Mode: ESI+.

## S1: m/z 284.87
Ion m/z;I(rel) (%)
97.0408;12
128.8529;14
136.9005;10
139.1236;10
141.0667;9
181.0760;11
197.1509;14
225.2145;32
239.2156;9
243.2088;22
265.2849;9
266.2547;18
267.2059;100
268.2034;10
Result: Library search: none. Formula: undetermined. Eluted at 6.7 min.

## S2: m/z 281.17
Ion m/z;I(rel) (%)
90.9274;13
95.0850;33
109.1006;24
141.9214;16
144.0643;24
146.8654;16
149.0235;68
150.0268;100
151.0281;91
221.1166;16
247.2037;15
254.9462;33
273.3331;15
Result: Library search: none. Formula: undetermined. By mass alone: 109.1006 C8H13+, 95.0850 C7H11+. Eluted at 6.8 min.

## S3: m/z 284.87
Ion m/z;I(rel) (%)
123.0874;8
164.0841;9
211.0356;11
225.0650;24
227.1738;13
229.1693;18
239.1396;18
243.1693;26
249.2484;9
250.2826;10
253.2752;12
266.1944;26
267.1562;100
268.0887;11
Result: Reads as inorganic or metal-containing ion. A better scan would help confirm this. (p = 0.74). Eluted at 6.9 min.

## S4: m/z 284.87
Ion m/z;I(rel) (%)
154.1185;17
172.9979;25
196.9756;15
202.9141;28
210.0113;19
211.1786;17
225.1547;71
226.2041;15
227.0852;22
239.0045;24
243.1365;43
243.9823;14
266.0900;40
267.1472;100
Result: Reads as inorganic or metal-containing ion. A better scan would help confirm this. (p = 0.77). Eluted at 7.0 min.

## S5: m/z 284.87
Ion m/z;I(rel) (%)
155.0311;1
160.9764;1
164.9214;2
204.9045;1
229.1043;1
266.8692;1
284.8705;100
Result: Reads as inorganic or metal-containing ion. (p = 0.80). Eluted at 7.2 min.

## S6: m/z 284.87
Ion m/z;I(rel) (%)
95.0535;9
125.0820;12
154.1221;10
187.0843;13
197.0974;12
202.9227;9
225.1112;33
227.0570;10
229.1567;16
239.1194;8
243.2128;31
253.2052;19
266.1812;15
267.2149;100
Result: Reads as inorganic or metal-containing ion. A better scan would help confirm this. (p = 0.78). Eluted at 7.2 min.

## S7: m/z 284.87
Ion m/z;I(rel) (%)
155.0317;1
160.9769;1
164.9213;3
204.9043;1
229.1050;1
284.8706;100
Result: Reads as inorganic or metal-containing ion. A better scan would help confirm this. (p = 0.78). Eluted at 7.3 min.

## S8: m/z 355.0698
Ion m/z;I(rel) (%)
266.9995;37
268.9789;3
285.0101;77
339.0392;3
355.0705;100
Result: Reads as siloxane background ion. (p = 0.95). Eluted at 7.5 min.

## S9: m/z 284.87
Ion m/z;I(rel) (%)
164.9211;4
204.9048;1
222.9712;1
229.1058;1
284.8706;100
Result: Reads as inorganic or metal-containing ion. (p = 0.80). Eluted at 7.7 min.

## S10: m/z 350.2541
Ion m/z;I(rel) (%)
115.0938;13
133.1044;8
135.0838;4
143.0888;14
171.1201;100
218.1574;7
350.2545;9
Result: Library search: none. Formula: undetermined. Eluted at 7.7 min.

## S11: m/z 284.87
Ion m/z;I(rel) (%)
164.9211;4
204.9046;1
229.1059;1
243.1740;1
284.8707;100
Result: Reads as inorganic or metal-containing ion. A better scan would help confirm this. (p = 0.77). Eluted at 7.8 min.

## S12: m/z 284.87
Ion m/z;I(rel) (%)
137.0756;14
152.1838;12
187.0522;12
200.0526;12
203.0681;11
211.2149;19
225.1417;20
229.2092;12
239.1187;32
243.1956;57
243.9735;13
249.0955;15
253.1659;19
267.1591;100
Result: Reads as inorganic or metal-containing ion. A better scan would help confirm this. (p = 0.76). Eluted at 7.8 min.

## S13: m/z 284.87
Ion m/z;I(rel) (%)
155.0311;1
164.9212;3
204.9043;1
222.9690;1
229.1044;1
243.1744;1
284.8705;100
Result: Reads as inorganic or metal-containing ion. (p = 0.80). Eluted at 8.0 min.

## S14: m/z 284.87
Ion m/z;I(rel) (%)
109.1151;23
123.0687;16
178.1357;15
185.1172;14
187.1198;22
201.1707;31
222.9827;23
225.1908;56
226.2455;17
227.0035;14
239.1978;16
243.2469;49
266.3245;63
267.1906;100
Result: Reads as inorganic or metal-containing ion. A better scan would help confirm this. (p = 0.78). Eluted at 8.0 min.

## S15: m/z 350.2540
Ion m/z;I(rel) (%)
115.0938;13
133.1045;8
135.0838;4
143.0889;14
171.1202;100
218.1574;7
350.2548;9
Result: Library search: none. Formula: undetermined. Eluted at 8.0 min.

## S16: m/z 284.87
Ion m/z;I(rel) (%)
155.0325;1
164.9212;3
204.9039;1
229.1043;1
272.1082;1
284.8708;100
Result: Reads as inorganic or metal-containing ion. A better scan would help confirm this. (p = 0.77). Eluted at 8.1 min.

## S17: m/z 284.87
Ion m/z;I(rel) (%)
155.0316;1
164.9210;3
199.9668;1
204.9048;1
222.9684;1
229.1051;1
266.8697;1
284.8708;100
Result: Reads as inorganic or metal-containing ion. (p = 0.80). Eluted at 8.3 min.

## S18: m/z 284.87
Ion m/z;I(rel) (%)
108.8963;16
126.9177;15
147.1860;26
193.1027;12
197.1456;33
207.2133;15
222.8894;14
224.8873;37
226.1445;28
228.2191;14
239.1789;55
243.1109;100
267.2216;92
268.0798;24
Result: Reads as inorganic or metal-containing ion. A better scan would help confirm this. (p = 0.78). Eluted at 8.3 min.

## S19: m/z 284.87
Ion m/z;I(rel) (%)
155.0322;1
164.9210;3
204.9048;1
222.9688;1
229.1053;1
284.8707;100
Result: Reads as inorganic or metal-containing ion. (p = 0.80). Eluted at 8.4 min.

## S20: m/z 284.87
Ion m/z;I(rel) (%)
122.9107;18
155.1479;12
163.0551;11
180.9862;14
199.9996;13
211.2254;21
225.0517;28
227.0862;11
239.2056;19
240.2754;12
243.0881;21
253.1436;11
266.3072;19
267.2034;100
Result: Reads as inorganic or metal-containing ion. A better scan would help confirm this. (p = 0.78). Eluted at 8.4 min.

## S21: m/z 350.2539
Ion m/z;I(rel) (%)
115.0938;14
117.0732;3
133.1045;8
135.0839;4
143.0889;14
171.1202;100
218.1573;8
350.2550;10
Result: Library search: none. Formula: undetermined. Eluted at 8.4 min.

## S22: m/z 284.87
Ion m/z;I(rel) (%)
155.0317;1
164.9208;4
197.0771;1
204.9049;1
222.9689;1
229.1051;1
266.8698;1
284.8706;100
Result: Reads as inorganic or metal-containing ion. (p = 0.80). Eluted at 8.6 min.

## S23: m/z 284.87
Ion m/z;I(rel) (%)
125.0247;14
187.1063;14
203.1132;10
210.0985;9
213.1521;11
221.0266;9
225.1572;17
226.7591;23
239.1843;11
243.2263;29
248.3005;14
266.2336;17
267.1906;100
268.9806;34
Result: Reads as inorganic or metal-containing ion. A better scan would help confirm this. (p = 0.78). Eluted at 8.6 min.

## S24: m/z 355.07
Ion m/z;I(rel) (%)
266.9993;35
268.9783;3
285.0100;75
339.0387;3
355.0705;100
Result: Reads as siloxane background ion. (p = 0.95). Eluted at 8.7 min.

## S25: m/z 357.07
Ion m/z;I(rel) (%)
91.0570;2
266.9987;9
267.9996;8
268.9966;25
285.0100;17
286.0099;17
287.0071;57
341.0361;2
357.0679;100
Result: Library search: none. Formula: undetermined. Eluted at 8.8 min.

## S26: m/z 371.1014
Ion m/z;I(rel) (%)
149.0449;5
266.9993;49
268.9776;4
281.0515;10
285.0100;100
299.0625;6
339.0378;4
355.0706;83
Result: Reads as siloxane background ion. A better scan would help confirm this. (p = 0.93). Eluted at 8.8 min.

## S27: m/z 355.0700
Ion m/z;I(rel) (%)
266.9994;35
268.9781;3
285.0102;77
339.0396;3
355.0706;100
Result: Reads as siloxane background ion. (p = 0.95). Eluted at 8.8 min.

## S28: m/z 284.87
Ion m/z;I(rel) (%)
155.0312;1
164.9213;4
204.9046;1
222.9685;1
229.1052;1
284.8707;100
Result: Reads as inorganic or metal-containing ion. (p = 0.80). Eluted at 8.9 min.

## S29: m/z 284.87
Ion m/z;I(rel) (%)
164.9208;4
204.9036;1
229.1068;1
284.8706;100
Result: Reads as inorganic or metal-containing ion. A better scan would help confirm this. (p = 0.78). Eluted at 9.1 min.

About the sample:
Mass spectrometer: LTQ Velos ETD
Method: LC-MS/MS lipidomics, positive mode
Run type: blank
Dataset: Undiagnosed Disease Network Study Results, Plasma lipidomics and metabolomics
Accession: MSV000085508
